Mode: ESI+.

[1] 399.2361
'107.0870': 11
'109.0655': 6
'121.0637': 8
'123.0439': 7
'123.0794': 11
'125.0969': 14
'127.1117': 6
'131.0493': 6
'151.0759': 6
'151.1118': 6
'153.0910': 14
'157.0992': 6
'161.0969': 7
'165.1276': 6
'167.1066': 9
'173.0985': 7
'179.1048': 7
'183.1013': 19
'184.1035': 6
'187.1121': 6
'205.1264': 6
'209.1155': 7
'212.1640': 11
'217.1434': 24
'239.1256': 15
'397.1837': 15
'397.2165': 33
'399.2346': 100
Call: By mass alone: 165.1276 C11H17O+, 151.1118 C10H15O+, 151.0759 C9H11O2+, 127.1117 C8H15O+, 125.0969 C8H13O+, 109.0655 C7H9O+. No formula scored well. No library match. tR 302 s.

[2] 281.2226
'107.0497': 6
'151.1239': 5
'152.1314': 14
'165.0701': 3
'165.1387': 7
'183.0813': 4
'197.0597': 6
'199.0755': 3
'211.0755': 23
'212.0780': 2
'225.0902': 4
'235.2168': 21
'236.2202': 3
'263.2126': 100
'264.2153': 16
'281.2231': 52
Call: Mass differences fit H2O to 263.2126, CH2O2 to 235.2168. Ranked ion formulas (unconfirmed): C16H29N2O2+, score 0.94. The first would be C16H28N2O2 as [M+H]+. If C16H29N2O2+: assigned ions: 263.2126 C16H27N2O+, 235.2168 C15H27N2+, 165.1387 C10H17N2+, 151.1239 C9H15N2+, 107.0497 C7H7O+. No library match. tR 281 s.

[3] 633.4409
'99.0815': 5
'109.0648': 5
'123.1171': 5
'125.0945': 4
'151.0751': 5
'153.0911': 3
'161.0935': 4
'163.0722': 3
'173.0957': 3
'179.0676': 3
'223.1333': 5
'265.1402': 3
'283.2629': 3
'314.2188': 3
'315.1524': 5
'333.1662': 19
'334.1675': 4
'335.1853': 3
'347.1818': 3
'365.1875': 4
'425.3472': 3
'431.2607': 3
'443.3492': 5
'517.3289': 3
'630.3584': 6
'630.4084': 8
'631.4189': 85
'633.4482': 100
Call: By mass alone: 123.1171 C9H15+, 109.0648 C7H9O+. No formula scored well. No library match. tR 509 s.

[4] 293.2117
'79.0562': 21
'91.0535': 35 <C7H7+>
'93.0709': 26 <C7H9+>
'95.0490': 27 <C6H7O+ (loss of C12H22O2)>
'95.0859': 17 <C7H11+ (loss of C11H18O3)>
'97.1037': 10
'105.0698': 22 <C8H9+ (loss of C10H20O3)>
'107.0504': 100 <C7H7O+ (loss of C11H22O2)>
'107.0859': 16 <C8H11+ (loss of C10H18O3)>
'108.0556': 9
'111.0812': 14 <C7H11O+ (loss of C11H18O2)>
'119.0847': 15
'121.1017': 13 <C9H13+ (loss of C9H16O3)>
'125.0944': 15
'131.0869': 15
'133.1004': 18
'135.0808': 16 <C9H11O+ (loss of C9H18O2)>
'135.1182': 14
'139.1130': 10 <C9H15O+ (loss of C9H14O2)>
'145.1013': 11 <C11H13+ (loss of C7H16O3)>
'147.1168': 18 <C11H15+ (loss of C7H14O3)>
'149.0968': 58 <C10H13O+ (loss of C8H16O2)>
'151.1112': 15 <C10H15O+ (loss of C8H14O2)>
'159.1156': 16
'163.1130': 17 <C11H15O+ (loss of C7H14O2)>
'181.0524': 10
'217.0763': 10
'275.1992': 18
Call: Likely formula C18H28O3 ([M+H]+, ion C18H29O3+). A better scan would help confirm this. tR 362 s.

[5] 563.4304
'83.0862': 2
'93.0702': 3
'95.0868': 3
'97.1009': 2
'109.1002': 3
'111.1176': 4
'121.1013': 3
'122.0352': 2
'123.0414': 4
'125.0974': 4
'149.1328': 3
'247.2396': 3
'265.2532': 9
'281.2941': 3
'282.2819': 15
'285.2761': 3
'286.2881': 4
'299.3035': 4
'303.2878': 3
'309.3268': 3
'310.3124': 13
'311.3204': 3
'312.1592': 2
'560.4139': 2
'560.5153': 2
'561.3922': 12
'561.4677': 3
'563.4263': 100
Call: By mass alone: 149.1328 C11H17+, 122.0352 C5H4N3O+, 121.1013 C9H13+, 111.1176 C8H15+, 97.1009 C7H13+, 93.0702 C7H9+, 83.0862 C6H11+. No formula scored well. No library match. tR 646 s.

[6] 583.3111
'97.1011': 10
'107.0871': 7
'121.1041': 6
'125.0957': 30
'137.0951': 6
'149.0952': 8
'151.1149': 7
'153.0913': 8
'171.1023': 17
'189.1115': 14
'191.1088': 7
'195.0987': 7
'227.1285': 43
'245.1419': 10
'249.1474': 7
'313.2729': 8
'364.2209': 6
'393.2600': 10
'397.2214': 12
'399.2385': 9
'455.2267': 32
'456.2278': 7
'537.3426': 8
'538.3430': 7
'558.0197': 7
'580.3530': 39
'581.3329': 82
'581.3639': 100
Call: By mass alone: 171.1023 C9H15O3+, 97.1011 C7H13+. No formula scored well. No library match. tR 408 s.

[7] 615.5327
'123.0408': 2
'175.0340': 1
'181.0845': 2 <C8H14NaO3+>
'197.0817': 1
'217.1056': 2
'237.1114': 1
'251.1216': 1
'259.0878': 1
'267.1221': 1
'277.0262': 1
'305.2467': 2 <C18H34NaO2+>
'309.1689': 1
'325.1580': 1
'333.2764': 10 <C20H38NaO2+>
'334.2819': 2
'613.3223': 1
'613.5046': 1
'613.5480': 1
'615.5327': 100 <C38H72NaO4+ (precursor)>
Call: Best ion formula, uncertain: C38H72NaO4+. tR 755 s.

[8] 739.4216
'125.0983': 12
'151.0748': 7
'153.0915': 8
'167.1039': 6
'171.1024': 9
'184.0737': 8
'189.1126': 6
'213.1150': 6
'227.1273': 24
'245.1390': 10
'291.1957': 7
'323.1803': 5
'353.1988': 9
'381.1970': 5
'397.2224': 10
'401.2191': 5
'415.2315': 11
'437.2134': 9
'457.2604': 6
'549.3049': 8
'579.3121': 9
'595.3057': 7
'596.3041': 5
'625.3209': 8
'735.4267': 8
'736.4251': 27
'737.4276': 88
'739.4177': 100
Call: By mass alone: 171.1024 C9H15O3+, 153.0915 C9H13O2+. No formula scored well. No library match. tR 433 s.

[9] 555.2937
'81.0715': 12
'93.0702': 14 <C7H9+>
'95.0861': 17 <C7H11+>
'97.1030': 22
'98.9860': 15
'107.0848': 18 <C8H11+>
'109.1026': 14
'123.0807': 13 <C8H11O+>
'125.0972': 29 <C8H13O+>
'133.1007': 13 <C10H13+>
'147.1177': 16 <C11H15+>
'149.0988': 14
'153.0923': 18 <C9H13O2+>
'155.0103': 96
'163.1130': 11 <C11H15O+>
'171.1024': 39 <C9H15O3+>
'179.1076': 11 <C11H15O2+>
'189.1115': 11
'191.1082': 11
'193.1236': 14 <C12H17O2+>
'207.1000': 11 <C10H16NaO3+>
'227.1280': 31 <C12H19O4+>
'245.1386': 25 <C12H21O5+>
'265.1459': 11
'291.1957': 40 <C18H27O3+>
'313.2752': 35 <C19H37O3+>
'552.3508': 42
'553.3174': 100
Call: Best ion formula, uncertain: C30H44NaO8+. tR 411 s.

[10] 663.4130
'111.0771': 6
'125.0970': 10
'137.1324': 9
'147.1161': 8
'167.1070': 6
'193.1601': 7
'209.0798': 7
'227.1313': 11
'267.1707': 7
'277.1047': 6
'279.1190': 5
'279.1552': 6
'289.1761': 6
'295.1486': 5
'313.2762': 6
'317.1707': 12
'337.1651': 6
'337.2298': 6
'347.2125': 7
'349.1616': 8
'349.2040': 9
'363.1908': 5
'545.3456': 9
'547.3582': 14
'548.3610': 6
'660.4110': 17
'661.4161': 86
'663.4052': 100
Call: By mass alone: 137.1324 C10H17+, 125.0970 C8H13O+. No formula scored well. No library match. tR 491 s.

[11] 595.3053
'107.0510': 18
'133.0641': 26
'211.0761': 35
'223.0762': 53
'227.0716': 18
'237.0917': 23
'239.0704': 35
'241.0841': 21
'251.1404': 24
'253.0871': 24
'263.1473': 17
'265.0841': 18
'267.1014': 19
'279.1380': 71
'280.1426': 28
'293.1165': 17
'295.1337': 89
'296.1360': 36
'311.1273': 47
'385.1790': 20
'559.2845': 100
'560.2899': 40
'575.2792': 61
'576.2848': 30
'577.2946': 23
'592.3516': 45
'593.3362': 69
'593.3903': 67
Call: Mass differences fit H2O to 577.2946, 2 H2O to 559.2845. No formula scored well. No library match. tR 437 s.

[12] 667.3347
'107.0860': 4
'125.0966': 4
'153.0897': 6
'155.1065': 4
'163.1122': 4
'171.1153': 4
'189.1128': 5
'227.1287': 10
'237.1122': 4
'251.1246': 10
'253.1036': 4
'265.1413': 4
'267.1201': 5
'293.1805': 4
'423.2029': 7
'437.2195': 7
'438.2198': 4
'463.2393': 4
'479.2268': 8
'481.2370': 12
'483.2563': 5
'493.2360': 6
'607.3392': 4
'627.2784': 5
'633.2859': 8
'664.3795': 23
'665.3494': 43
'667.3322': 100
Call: By mass alone: 163.1122 C11H15O+, 125.0966 C8H13O+, 107.0860 C8H11+. No formula scored well. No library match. tR 372 s.

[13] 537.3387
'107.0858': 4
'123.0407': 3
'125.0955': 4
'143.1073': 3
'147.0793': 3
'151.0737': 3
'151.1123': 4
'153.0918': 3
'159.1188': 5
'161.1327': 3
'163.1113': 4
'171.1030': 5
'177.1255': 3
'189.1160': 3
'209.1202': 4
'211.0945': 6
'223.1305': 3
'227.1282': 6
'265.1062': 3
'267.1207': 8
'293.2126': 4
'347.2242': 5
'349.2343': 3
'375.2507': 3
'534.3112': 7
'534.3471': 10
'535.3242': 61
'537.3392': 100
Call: By mass alone: 161.1327 C12H17+, 151.1123 C10H15O+, 107.0858 C8H11+. No formula scored well. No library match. tR 459 s.

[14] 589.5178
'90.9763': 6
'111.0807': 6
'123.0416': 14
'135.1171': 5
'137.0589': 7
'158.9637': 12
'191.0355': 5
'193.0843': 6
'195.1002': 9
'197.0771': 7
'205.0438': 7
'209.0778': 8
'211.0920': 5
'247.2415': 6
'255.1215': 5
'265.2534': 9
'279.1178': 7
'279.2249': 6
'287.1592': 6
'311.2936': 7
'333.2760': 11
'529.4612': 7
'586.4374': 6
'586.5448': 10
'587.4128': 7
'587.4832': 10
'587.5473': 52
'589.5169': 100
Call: By mass alone: 135.1171 C10H15+, 111.0807 C7H11O+. No formula scored well. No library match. tR 757 s.

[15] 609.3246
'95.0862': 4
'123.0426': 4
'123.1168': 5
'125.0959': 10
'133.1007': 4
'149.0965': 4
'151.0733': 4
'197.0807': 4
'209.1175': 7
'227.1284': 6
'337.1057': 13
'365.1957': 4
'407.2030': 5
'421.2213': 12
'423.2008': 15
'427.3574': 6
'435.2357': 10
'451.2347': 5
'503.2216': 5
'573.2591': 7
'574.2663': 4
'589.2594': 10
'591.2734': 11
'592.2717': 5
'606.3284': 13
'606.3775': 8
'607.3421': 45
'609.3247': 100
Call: By mass alone: 149.0965 C10H13O+, 123.1168 C9H15+, 95.0862 C7H11+. No formula scored well. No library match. tR 398 s.

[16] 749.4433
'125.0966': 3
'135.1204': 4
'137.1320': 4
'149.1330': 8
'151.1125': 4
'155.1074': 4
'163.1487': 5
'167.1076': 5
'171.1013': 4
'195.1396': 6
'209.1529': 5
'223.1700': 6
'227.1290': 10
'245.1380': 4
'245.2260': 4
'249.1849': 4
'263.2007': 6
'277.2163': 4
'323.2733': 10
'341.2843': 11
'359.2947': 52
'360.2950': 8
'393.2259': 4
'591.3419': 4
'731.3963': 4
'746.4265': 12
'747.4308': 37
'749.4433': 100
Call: By mass alone: 167.1076 C10H15O2+, 163.1487 C12H19+, 155.1074 C9H15O2+, 151.1125 C10H15O+, 149.1330 C11H17+, 125.0966 C8H13O+. No formula scored well. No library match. tR 449 s.

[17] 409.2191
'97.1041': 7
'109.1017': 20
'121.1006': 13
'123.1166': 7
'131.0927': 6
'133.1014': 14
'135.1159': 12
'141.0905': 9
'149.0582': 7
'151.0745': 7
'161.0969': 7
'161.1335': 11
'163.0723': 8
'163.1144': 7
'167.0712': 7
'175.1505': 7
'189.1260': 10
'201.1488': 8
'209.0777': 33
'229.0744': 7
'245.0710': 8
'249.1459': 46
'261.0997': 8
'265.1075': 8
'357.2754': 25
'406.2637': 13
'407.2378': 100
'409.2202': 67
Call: Best ion formula, uncertain: C20H34NaO7+. A better scan would help confirm this. tR 392 s.

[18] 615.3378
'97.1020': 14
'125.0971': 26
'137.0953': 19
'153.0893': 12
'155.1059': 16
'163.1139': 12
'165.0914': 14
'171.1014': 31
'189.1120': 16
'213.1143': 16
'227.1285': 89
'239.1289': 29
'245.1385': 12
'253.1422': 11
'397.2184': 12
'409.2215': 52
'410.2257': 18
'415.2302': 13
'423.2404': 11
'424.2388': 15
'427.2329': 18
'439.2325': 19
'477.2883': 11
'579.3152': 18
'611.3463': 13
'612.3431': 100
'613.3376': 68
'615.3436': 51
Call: Mass differences fit 2 H2O to 579.3152. By mass alone: 97.1020 C7H13+. No formula scored well. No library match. tR 390 s.

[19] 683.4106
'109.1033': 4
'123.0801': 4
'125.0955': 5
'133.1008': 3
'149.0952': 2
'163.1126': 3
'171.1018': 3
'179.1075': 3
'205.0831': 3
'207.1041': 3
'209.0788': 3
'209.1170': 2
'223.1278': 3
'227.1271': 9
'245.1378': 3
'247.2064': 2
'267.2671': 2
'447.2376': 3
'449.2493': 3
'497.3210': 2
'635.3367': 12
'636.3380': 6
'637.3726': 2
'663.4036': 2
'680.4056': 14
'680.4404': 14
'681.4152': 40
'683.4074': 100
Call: By mass alone: 171.1018 C9H15O3+, 163.1126 C11H15O+. No formula scored well. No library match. tR 450 s.

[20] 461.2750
'91.0536': 12 <C7H7+>
'97.1017': 63 <C7H13+>
'107.0848': 52 <C8H11+>
'109.0670': 22
'109.1015': 13 <C8H13+>
'119.0853': 56 <C9H11+>
'121.0652': 13 <C8H9O+>
'125.0966': 100 <C8H13O+>
'127.1105': 12
'131.0857': 14 <C10H11+>
'133.1001': 23
'135.0809': 50 <C9H11O+>
'149.1009': 13
'153.0905': 14 <C9H13O2+>
'157.1004': 14
'167.1079': 14 <C10H15O2+>
'171.1024': 72 <C9H15O3+>
'189.1122': 29 <C9H17O4+>
'217.1439': 17 <C11H21O4+>
'227.1266': 77
'228.1286': 14
'245.1395': 93 <C12H21O5+>
'273.1703': 33 <C14H25O5+ (loss of C9H16O4)>
'274.1681': 13
'349.1984': 14
'458.2609': 12
'459.2397': 40
'459.2714': 48
Call: Best ion formula, uncertain: C23H41O9+. tR 381 s.

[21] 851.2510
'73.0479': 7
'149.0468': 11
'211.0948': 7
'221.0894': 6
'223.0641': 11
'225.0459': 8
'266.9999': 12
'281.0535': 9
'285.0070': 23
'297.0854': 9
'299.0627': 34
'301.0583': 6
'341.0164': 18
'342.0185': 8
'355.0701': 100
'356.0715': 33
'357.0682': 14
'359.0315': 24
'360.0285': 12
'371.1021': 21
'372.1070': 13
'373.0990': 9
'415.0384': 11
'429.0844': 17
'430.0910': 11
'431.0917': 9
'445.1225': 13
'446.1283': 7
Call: Likely siloxane background ion. tR 663 s.

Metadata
Organism: Homo sapiens
Acquired on: maXis
Preparation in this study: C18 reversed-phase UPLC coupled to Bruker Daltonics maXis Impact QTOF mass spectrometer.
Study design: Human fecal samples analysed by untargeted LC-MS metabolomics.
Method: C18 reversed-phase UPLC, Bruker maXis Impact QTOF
Material: feces
Project: ONR - Human- QTOF
